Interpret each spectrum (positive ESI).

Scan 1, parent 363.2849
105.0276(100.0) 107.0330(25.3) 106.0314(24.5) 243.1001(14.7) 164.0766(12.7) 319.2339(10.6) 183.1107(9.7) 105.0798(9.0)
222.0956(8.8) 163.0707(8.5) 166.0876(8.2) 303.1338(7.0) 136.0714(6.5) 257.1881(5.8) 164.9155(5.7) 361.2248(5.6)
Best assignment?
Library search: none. Tentative formulas, best first: C18H39N2O5+ (score 0.11, explains 48%). RT 533 s.

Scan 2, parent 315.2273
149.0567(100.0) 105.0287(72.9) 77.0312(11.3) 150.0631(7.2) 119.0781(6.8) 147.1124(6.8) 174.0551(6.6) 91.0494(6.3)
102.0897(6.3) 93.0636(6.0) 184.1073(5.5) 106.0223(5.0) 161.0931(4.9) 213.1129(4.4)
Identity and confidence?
Ion formula probably C16H31N2O4+. The call may need more than this one scan. RT 546 s.

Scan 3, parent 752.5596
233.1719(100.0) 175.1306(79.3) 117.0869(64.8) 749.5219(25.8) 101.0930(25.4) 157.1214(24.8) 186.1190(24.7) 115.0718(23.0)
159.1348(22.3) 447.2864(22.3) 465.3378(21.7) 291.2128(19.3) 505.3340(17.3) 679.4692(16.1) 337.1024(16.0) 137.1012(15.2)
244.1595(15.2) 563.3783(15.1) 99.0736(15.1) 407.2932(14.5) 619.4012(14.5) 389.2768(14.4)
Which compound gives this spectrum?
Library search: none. No confident formula. Small ions: 157.1214 C9H17O2+. RT 560 s.

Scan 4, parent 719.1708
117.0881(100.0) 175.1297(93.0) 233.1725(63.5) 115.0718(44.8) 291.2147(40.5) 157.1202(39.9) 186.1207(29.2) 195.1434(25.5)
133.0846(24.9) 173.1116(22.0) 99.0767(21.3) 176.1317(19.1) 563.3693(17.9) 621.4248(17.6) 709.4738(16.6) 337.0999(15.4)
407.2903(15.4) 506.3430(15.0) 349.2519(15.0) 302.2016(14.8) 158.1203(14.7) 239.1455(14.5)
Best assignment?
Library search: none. No confident formula. RT 581 s.

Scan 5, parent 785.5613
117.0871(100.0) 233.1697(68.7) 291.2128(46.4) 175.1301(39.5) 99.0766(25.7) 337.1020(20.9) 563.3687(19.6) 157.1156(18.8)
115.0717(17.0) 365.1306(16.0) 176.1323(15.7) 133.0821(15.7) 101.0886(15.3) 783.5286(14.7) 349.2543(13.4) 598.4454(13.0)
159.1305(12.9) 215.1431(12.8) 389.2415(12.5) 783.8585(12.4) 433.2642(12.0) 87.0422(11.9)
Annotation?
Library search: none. No confident formula. Small ions: 87.0422 C4H7O2+. RT 586 s.

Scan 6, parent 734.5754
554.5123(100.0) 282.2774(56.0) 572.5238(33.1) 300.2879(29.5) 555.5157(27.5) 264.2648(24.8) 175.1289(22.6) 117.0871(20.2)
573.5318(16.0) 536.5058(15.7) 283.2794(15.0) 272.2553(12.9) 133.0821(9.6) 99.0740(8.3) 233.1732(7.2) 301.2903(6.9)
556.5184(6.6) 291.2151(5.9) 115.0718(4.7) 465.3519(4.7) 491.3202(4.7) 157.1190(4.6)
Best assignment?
The ion is C40H80NO10+. This scan alone may not settle the call. RT 598 s.

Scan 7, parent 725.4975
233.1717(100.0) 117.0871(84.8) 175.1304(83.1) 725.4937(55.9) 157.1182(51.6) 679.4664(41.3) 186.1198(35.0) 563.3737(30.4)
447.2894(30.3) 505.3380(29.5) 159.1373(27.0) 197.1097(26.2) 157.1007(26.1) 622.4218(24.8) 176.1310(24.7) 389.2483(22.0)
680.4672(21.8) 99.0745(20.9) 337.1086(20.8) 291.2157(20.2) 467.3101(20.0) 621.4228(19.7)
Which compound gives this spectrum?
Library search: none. No confident formula. Losses from the precursor: CH3NO to 680.4672. Small ions: 159.1373 C9H19O2+. RT 601 s.

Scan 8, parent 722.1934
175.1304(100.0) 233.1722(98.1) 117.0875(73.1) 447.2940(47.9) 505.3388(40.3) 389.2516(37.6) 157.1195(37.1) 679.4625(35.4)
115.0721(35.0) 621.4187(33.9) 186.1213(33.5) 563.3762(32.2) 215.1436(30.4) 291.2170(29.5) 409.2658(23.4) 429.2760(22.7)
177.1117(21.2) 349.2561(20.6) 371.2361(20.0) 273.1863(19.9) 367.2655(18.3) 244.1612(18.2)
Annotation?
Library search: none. No confident formula. RT 608 s.

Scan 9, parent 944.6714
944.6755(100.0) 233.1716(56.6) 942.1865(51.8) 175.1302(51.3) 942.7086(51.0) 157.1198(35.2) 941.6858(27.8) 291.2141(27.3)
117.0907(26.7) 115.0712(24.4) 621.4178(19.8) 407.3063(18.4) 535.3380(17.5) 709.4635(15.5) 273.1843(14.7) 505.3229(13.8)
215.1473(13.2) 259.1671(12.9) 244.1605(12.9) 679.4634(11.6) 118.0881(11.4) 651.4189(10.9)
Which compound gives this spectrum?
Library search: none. No confident formula. Small ions: 117.0907 C6H13O2+. RT 625 s.

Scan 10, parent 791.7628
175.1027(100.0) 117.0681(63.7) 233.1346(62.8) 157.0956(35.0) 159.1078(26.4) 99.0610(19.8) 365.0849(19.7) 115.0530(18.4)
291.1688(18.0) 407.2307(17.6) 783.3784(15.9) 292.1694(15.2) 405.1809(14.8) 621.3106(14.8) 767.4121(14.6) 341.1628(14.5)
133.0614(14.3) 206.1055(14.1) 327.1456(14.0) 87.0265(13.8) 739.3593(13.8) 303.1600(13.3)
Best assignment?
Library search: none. No confident formula. Small ions: 117.0681 C9H9+, 115.0530 C9H7+. RT 629 s.

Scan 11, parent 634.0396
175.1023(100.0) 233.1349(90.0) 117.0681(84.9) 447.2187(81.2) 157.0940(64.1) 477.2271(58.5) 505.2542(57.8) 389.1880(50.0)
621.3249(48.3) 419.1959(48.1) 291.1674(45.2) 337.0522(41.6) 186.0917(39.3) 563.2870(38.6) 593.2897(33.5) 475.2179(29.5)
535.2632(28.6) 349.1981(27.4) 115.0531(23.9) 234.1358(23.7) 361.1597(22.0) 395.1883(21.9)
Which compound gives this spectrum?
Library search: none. No confident formula. Small ions: 117.0681 C9H9+, 115.0531 C9H7+. RT 629 s.

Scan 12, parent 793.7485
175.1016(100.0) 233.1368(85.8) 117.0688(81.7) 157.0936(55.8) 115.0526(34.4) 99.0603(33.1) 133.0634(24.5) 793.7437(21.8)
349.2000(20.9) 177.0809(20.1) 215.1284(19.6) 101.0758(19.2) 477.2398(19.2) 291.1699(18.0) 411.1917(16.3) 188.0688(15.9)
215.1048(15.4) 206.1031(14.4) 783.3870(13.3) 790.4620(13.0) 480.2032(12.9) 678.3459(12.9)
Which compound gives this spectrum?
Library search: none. No confident formula. Small ions: 117.0688 C9H9+, 115.0526 C9H7+. RT 632 s.

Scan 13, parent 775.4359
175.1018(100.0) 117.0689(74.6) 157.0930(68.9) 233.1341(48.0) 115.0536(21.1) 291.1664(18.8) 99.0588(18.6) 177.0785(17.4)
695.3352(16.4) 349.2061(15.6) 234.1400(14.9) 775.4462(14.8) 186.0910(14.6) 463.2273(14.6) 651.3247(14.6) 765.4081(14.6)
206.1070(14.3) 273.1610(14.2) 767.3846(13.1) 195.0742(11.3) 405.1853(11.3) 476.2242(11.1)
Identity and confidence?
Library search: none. No confident formula. Small ions: 117.0689 C9H9+, 115.0536 C9H7+. RT 634 s.

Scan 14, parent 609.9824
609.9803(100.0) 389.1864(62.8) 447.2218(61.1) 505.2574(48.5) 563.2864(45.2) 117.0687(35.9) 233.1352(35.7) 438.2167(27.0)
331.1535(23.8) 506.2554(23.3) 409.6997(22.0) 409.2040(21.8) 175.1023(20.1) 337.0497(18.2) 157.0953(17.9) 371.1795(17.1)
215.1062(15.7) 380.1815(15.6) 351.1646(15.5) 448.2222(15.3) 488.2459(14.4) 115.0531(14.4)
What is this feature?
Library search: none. No confident formula. Small ions: 117.0687 C9H9+, 115.0531 C9H7+. RT 641 s.

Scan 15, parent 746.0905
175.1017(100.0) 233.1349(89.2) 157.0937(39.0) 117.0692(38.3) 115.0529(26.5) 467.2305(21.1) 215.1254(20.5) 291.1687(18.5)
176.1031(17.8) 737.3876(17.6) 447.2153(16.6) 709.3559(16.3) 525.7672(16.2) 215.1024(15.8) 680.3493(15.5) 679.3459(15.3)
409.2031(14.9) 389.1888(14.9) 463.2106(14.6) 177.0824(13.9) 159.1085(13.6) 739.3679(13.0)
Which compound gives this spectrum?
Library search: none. No confident formula. Small ions: 117.0692 C9H9+, 115.0529 C9H7+. RT 642 s.

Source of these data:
Organism: Mus musculus
Mass spectrometer: maXis
Strain: C57BL/6NHsd
Material: feces
Project: Letrozole Treated Mice Fecal Metabolome
MassIVE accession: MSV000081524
